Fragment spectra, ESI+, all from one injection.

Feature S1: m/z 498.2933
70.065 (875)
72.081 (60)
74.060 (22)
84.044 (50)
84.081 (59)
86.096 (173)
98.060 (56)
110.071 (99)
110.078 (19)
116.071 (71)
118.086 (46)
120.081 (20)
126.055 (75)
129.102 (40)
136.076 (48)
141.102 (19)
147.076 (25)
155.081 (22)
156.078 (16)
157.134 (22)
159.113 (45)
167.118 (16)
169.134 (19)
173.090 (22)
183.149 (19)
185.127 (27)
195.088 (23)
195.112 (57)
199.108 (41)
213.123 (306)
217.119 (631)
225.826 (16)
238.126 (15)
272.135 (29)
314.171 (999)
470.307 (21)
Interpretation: C23H40N5O7+; most likely C23H39N5O7 as [M+H]+. No structure assigned. A better scan would help confirm this. Confidence 0.78. It comes off at 2.2 min.

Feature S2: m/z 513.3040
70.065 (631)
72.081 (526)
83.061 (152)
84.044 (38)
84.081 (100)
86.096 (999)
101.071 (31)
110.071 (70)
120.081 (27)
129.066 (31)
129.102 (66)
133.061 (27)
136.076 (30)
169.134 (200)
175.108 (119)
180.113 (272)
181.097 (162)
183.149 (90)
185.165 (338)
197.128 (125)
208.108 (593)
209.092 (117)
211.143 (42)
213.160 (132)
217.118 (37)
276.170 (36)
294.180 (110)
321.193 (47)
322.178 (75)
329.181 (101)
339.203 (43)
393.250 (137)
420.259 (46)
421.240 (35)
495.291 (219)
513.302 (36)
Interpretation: Best ion formula, uncertain: C23H41N6O7+. This ion alone may not settle the call. Confidence 0.62. It comes off at 2.2 min.

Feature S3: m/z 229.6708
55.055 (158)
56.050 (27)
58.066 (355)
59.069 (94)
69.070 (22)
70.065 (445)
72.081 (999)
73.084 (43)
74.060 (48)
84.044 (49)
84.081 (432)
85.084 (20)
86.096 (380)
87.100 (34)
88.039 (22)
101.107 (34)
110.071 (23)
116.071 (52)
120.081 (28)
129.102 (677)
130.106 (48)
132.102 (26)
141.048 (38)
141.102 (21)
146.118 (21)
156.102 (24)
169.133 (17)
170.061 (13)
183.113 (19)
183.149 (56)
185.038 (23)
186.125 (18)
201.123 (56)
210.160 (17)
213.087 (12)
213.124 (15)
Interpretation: Formula: undetermined. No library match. It comes off at 2.2 min.

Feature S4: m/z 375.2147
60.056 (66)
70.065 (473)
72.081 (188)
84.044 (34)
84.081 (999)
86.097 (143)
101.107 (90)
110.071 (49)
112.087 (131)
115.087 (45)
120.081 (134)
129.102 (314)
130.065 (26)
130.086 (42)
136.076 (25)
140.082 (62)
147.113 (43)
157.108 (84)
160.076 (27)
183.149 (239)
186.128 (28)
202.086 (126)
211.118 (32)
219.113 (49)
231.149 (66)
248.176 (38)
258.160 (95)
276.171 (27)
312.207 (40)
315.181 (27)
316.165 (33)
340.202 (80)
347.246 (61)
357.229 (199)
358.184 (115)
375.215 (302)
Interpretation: Fragments with one fitting formula: 129.102 C6H13N2O+, 86.097 C5H12N+, 84.081 C5H10N+, 72.081 C4H10N+, 70.065 C4H8N+. Often a marker: 84.081 (lysine or pipecolate immonium), 70.065 (proline immonium); isomers are possible. Candidate ion formulas, none certain: C18H27N6O3+ 0.23. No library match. It comes off at 2.2 min.

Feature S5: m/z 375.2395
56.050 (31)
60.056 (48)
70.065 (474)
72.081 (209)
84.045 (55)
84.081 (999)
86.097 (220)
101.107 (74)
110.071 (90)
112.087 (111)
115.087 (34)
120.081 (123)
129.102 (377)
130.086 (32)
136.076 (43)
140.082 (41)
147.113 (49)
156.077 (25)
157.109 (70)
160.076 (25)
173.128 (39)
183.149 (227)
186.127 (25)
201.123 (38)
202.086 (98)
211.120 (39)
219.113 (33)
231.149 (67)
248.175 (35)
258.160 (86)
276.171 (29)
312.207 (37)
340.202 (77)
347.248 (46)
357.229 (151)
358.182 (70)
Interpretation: Losses from the precursor: H2O to 357.229. Fragments with one fitting formula: 129.102 C6H13N2O+, 86.097 C5H12N+, 84.081 C5H10N+, 72.081 C4H10N+, 70.065 C4H8N+. Often a marker: 86.097 (leucine or isoleucine immonium), 84.081 (lysine or pipecolate immonium), 70.065 (proline immonium); isomers are possible. Candidate ion formulas, none certain: C20H31N4O3+ 0.85. The first would be C20H30N4O3 as [M+H]+. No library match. It comes off at 2.2 min.

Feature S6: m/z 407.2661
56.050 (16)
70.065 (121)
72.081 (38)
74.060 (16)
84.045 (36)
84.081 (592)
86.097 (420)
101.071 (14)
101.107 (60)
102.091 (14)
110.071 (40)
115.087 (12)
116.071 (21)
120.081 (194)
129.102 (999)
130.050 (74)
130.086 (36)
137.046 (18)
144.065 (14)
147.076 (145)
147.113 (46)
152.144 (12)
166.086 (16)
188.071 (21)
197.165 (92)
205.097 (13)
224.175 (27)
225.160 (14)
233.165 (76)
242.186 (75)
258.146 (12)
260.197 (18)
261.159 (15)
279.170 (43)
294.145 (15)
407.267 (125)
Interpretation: C21H35N4O4+; most likely C21H34N4O4 as [M+H]+. No structure assigned. Likely class: Polypeptides. Confidence 0.98. It comes off at 2.2 min.
Chance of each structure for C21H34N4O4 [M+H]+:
  Lys-Leu-Phe, CC(C)CC(NC(=O)C(N)CCCCN)C(=O)NC(Cc1ccccc1)C(=O)O 0.17
  Lys-Ile-Phe, CCC(C)C(NC(=O)C(N)CCCCN)C(=O)NC(Cc1ccccc1)C(=O)O 0.12
  Leu-Lys-Phe, CC(C)CC(N)C(=O)NC(CCCCN)C(=O)NC(Cc1ccccc1)C(=O)O 0.05
  not listed 0.66

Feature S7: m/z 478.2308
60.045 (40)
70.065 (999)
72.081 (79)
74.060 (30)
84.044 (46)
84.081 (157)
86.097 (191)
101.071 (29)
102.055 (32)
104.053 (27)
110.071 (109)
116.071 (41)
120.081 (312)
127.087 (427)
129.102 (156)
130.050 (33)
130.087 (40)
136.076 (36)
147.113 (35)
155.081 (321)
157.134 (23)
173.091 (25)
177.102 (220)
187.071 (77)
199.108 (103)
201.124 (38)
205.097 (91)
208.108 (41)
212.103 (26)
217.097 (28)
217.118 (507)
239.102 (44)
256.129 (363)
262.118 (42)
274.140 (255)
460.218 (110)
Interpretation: Best ion formula, uncertain: C22H32N5O7+. Likely class: Polypeptides. Confidence 0.72. It comes off at 2.2 min.

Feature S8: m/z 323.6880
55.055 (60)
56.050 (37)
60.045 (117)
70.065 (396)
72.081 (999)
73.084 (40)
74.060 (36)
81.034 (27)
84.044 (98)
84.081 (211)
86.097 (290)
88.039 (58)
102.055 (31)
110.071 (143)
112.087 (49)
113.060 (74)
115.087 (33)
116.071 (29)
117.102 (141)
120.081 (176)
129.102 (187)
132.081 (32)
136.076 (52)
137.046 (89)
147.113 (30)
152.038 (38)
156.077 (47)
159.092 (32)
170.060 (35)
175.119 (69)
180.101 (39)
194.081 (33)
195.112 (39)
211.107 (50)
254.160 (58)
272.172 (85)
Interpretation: Fragments with one fitting formula: 120.081 C8H10N+, 86.097 C5H12N+, 84.081 C5H10N+, 72.081 C4H10N+, 70.065 C4H8N+. Often a marker: 120.081 (phenylalanine immonium), 86.097 (leucine or isoleucine immonium), 84.081 (lysine or pipecolate immonium); isomers are possible. Formula: undetermined. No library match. It comes off at 2.3 min.

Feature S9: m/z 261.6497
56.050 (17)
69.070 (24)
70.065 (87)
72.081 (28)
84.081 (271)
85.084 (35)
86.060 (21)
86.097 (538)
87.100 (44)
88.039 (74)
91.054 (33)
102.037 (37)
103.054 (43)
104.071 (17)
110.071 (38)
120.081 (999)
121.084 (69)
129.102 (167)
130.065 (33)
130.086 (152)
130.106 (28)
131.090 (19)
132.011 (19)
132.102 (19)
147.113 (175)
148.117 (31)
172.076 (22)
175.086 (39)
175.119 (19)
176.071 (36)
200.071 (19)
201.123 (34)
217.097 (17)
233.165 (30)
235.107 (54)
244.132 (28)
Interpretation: Formula: undetermined. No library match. It comes off at 2.3 min.

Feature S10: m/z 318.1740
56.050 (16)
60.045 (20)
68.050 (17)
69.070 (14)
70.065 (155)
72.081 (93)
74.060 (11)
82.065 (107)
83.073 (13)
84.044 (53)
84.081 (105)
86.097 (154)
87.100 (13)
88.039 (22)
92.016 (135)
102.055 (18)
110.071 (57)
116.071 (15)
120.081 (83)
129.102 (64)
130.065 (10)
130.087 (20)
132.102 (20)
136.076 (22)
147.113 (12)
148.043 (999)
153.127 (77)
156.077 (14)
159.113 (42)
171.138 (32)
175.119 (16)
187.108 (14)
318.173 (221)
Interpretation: Fragments with one fitting formula: 86.097 C5H12N+, 84.081 C5H10N+, 82.065 C5H8N+, 72.081 C4H10N+, 70.065 C4H8N+. Often a marker: 86.097 (leucine or isoleucine immonium), 70.065 (proline immonium); isomers are possible. Candidate ion formulas, none certain: C15H28NO4S+ 0.23. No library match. It comes off at 2.4 min.

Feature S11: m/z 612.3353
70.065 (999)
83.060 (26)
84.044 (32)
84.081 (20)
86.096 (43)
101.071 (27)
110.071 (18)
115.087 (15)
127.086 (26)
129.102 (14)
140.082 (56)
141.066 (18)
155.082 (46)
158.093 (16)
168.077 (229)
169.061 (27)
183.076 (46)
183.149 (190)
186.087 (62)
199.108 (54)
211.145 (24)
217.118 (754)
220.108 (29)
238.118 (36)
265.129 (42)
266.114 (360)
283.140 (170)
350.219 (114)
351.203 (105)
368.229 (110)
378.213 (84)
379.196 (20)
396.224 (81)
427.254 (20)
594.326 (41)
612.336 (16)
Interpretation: Best ion formula, uncertain: C27H46N7O9+. Confidence 0.53. It comes off at 2.5 min.

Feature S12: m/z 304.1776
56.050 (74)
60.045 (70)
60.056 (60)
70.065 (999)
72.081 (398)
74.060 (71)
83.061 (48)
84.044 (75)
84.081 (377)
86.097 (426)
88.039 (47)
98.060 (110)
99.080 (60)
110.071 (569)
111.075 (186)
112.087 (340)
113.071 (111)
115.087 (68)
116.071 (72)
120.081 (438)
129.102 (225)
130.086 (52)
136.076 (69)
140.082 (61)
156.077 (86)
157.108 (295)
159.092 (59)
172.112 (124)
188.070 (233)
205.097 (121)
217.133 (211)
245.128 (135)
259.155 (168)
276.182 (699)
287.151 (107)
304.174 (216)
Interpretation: Losses from the precursor: NH3 to 287.151, CO to 276.182, CH3NO to 259.155. Best ion formula, uncertain: C15H22N5O2+. A better scan would help confirm this. Confidence 0.64. It comes off at 2.5 min.
Chance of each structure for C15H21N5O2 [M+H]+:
  N=C(N)NCCCC1NC(=O)C(Cc2ccccc2)NC1=O 0.33
  not listed 0.67

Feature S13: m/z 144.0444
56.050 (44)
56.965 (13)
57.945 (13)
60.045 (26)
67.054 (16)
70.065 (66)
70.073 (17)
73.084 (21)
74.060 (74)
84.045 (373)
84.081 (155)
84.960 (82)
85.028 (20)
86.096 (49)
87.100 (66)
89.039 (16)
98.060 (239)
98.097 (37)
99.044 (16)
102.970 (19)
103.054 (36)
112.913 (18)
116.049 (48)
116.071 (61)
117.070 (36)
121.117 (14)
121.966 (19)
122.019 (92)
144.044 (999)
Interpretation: Losses from the precursor: CO to 116.049. Best ion formula, uncertain: C9H6NO+. A better scan would help confirm this. It comes off at 2.5 min.

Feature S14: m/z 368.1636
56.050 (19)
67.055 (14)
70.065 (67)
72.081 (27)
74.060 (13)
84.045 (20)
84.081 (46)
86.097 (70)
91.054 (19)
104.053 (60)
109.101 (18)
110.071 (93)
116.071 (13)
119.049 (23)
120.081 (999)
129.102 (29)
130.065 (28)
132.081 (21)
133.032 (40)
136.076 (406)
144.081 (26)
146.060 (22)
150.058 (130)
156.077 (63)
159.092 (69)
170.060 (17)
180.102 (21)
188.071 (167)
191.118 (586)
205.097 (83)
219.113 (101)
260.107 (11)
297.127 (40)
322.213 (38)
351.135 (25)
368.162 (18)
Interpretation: Fragments with one fitting formula: 159.092 C10H11N2+, 136.076 C8H10NO+, 120.081 C8H10N+, 110.071 C5H8N3+, 86.097 C5H12N+. Often a marker: 136.076 (tyrosine immonium), 120.081 (phenylalanine immonium); isomers are possible. Candidate ion formulas, none certain: C17H26N3O4S+ 0.88. The first would be C17H25N3O4S as [M+H]+. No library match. It comes off at 2.6 min.

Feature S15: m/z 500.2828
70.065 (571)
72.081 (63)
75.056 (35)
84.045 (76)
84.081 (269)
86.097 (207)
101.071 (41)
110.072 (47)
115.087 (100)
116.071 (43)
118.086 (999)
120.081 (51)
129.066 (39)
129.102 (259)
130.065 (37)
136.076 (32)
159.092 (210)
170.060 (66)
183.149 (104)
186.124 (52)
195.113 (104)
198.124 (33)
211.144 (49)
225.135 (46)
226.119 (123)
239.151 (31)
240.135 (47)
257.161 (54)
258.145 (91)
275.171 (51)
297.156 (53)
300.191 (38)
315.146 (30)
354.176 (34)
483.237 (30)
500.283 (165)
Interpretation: Fragments with one fitting formula: 159.092 C10H11N2+, 129.102 C6H13N2O+, 118.086 C5H12NO2+, 84.081 C5H10N+, 70.065 C4H8N+. Often a marker: 159.092 (tryptophan immonium), 84.081 (lysine or pipecolate immonium), 70.065 (proline immonium); isomers are possible. Formula: undetermined. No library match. It comes off at 2.6 min.

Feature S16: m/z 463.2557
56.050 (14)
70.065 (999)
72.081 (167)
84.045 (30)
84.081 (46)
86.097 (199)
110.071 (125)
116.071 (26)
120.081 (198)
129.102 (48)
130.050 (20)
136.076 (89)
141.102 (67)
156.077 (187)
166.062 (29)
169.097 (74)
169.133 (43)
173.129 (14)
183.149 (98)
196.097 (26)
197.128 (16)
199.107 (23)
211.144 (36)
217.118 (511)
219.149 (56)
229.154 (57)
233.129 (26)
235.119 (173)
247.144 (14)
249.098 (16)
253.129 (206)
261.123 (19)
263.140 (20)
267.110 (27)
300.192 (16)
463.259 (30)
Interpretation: Best ion formula, uncertain: C23H35N4O6+. Confidence 0.83. It comes off at 2.7 min.
Chance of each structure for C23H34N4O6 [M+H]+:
  CCC(C)C(NC(=O)C1CCCN1C(=O)C(N)Cc1ccccc1)C(=O)NC(CO)C(=O)O 0.14
  CC(C)C(N)C(=O)NC(Cc1ccccc1)C(=O)N1CCCC1C(=O)NC(C(=O)O)C(C)O (in silico) 0.03
  CC(C)C(NC(=O)C(N)Cc1ccccc1)C(=O)N1CCCC1C(=O)NC(C(=O)O)C(C)O (in silico) 0.03
  not listed 0.80

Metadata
Source given for the study: environmental samples
Acquired on: Q Exactive
Preparation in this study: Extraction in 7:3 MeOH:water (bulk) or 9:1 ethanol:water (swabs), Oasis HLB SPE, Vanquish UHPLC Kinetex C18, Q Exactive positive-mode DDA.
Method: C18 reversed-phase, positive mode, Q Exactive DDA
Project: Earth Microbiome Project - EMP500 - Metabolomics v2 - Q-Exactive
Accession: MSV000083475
